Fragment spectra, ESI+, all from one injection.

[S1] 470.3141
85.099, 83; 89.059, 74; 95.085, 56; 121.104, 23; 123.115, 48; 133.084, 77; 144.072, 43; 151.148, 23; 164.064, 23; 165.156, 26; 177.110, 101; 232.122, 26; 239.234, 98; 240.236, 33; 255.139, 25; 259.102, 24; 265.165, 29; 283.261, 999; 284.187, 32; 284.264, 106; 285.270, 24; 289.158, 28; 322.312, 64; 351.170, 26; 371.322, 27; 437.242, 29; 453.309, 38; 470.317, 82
Ion formula probably C25H44NO7+. A better scan would help confirm this. (p = 0.53). Eluted at 446 s.
Fragment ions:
  m/z 322.312 C21H40NO+
  m/z 283.261 C18H35O2+
  m/z 95.085 C7H11+

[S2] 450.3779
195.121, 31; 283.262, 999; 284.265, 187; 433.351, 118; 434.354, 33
Composition C24H52NO6+; not identified further. Much of the strong signal is not assigned to this ion. Eluted at 459 s.

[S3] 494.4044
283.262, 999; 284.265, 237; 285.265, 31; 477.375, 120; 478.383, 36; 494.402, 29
Composition C26H56NO7+; not identified further. Much of the strong signal is not assigned to this ion. Eluted at 455 s.

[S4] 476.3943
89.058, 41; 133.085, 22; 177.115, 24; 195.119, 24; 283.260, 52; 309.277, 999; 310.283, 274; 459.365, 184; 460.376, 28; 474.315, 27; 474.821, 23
Composition C26H54NO6+; not identified further. Much of the strong signal is not assigned to this ion. Eluted at 464 s.

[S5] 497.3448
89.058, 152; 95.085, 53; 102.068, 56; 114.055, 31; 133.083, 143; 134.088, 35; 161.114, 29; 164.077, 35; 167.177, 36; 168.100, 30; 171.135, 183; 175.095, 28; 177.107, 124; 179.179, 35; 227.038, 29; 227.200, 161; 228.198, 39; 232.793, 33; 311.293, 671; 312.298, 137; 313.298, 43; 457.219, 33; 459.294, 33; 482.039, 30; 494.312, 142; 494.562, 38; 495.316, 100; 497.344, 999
Ion formula probably C28H49O7+. A better scan would help confirm this. Eluted at 473 s.

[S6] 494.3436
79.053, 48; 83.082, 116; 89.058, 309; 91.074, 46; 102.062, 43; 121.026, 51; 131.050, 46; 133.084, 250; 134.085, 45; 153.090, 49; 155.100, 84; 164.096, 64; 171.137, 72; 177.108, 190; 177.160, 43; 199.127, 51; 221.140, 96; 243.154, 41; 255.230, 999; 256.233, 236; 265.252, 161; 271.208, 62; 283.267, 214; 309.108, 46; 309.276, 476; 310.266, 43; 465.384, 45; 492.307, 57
Ion formula probably C26H49NNaO6+. A better scan would help confirm this. Eluted at 449 s.

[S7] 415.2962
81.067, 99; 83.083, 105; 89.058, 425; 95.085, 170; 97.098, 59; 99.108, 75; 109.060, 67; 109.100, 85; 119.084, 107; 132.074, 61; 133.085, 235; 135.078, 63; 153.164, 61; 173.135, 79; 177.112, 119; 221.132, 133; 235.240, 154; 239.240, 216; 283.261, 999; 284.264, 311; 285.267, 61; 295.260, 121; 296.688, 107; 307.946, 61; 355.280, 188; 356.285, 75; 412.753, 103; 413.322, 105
By mass alone: 153.164 C11H21+, 95.085 C7H11+. Eluted at 447 s.

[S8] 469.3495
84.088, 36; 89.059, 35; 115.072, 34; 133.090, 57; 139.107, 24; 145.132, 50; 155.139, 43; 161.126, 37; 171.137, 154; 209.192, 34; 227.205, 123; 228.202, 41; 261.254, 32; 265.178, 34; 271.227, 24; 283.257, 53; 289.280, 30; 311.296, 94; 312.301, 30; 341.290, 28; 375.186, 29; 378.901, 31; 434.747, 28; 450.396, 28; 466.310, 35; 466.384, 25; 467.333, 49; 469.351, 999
By mass alone: 89.059 C4H9O2+. Eluted at 474 s.

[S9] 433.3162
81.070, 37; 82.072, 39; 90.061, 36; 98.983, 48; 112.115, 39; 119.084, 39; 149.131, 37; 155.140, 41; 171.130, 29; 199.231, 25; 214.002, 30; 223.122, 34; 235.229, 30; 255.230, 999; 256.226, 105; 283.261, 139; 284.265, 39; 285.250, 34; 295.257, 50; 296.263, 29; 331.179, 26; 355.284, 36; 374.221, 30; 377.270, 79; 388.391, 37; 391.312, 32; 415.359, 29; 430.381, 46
Ion formula probably C23H45O7+. (p = 0.54). Eluted at 449 s.
Fragment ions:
  m/z 283.261 C18H35O2+
  m/z 255.230 C16H31O2+
Candidates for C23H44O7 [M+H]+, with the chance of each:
  CCCCCC(CCCCCCCCCC(=O)OC)OC1OC(C)C(O)C(O)C1O (0.10)
  ethoxycarbonyl 10-(2-methoxyethoxymethoxy)hexadecanoate, CCCCCCC(CCCCCCCCC(=O)OC(=O)OCC)OCOCCOC (0.05)
  CCCCCCCCCCCCCCCC(=O)OCC1OC(OC)C(O)C(O)C1O (0.03)
  ethoxycarbonyl 16-(2-methoxyethoxymethoxy)hexadecanoate, CCOC(=O)OC(=O)CCCCCCCCCCCCCCCOCOCCOC (0.03)
  none of these (0.79)

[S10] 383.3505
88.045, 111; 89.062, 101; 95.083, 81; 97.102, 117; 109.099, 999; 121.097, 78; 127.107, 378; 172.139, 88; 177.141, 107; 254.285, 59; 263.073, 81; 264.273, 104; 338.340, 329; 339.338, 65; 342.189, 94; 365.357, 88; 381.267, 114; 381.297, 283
Composition C24H47O3+; not identified further. A better scan would help confirm this. Much of the strong signal is not assigned to this ion. Eluted at 470 s.

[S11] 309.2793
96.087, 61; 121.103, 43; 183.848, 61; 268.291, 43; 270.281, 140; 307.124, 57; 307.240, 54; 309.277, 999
Ion formula probably C20H37O2+. Eluted at 462 s.

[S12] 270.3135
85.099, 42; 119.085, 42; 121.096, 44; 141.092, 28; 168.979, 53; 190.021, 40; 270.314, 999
Composition C18H40N+; not identified further. A better scan would help confirm this. Eluted at 469 s.

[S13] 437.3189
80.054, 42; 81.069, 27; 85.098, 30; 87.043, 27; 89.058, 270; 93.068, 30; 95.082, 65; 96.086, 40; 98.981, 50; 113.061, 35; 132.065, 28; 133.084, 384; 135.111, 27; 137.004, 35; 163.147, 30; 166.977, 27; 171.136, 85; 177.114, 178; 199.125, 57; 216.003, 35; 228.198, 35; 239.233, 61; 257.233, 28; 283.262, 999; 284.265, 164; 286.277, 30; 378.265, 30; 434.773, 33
Ion formula probably C28H41N2O2+. A better scan would help confirm this. (p = 0.78). Eluted at 448 s.
Fragment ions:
  m/z 283.262 C18H35O2+

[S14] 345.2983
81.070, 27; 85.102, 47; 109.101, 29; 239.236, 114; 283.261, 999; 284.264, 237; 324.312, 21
Likely 2-(2-hydroxyethoxy)ethyl hexadecanoate, CCCCCCCCCCCCCCCC(=O)OCCOCCO or a close isomer (C20H40O4, [M+H]+). Likely class: Fatty Acyls. (p = 0.80). Eluted at 461 s.
Fragment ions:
  m/z 283.261 C18H35O2+ loss of C2H6O2
  m/z 239.236 C16H31O+
  m/z 85.102 C6H13+
Candidates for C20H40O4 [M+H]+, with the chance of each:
  2-(2-hydroxyethoxy)ethyl hexadecanoate, CCCCCCCCCCCCCCCC(=O)OCCOCCO (0.80)
  none of these (0.20)

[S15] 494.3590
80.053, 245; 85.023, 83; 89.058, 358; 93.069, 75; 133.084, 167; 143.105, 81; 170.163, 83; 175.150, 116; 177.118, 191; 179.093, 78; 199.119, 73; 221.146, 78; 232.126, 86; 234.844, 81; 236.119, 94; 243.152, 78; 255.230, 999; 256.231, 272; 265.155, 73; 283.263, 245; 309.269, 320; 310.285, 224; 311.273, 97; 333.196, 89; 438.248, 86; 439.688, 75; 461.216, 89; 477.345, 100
By mass alone: 93.069 C7H9+. Eluted at 448 s.

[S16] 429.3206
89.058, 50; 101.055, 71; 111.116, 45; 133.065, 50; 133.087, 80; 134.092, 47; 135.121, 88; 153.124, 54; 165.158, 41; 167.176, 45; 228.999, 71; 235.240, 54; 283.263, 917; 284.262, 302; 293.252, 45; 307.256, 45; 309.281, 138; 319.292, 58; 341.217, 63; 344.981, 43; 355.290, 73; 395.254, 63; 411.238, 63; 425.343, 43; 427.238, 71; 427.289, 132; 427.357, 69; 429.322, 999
Ion formula probably C24H45O6+. (p = 0.57). Eluted at 454 s.
Fragment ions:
  m/z 429.322 precursor
  m/z 283.263 C18H35O2+
  m/z 133.065 C9H9O+
  m/z 111.116 C8H15+

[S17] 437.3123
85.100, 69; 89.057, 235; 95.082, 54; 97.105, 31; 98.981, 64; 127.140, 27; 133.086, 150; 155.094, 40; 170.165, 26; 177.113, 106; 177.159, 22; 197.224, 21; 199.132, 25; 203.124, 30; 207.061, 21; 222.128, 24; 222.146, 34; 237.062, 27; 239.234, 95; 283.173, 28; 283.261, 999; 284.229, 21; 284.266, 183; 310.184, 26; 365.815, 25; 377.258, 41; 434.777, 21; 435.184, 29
Ion formula probably C22H45O8+. A better scan would help confirm this. (p = 0.78). Eluted at 446 s.
Fragment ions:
  m/z 283.261 C18H35O2+
  m/z 85.100 C6H13+

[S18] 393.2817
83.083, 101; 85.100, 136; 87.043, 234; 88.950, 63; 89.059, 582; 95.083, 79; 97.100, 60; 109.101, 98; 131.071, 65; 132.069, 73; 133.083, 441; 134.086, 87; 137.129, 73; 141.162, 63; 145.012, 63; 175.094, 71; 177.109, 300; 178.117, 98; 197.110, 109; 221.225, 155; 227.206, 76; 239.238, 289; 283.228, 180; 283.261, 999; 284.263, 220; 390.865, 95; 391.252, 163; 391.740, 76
By mass alone: 131.071 C6H11O3+, 109.101 C8H13+, 89.059 C4H9O2+, 87.043 C4H7O2+. Eluted at 448 s.

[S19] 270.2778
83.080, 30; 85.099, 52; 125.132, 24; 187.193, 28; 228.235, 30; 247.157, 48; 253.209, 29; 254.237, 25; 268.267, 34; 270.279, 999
Ion formula probably C17H36NO+. A better scan would help confirm this. Eluted at 460 s.

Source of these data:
Species: Homo sapiens
Acquired on: maXis impact HD
Study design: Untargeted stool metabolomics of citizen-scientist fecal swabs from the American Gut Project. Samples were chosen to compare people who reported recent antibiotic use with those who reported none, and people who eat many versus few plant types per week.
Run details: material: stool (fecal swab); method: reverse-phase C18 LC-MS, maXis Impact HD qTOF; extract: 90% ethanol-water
Title: American Gut Phase 1 - Metabolomics
Keywords: human, stool, fecal, metabolome
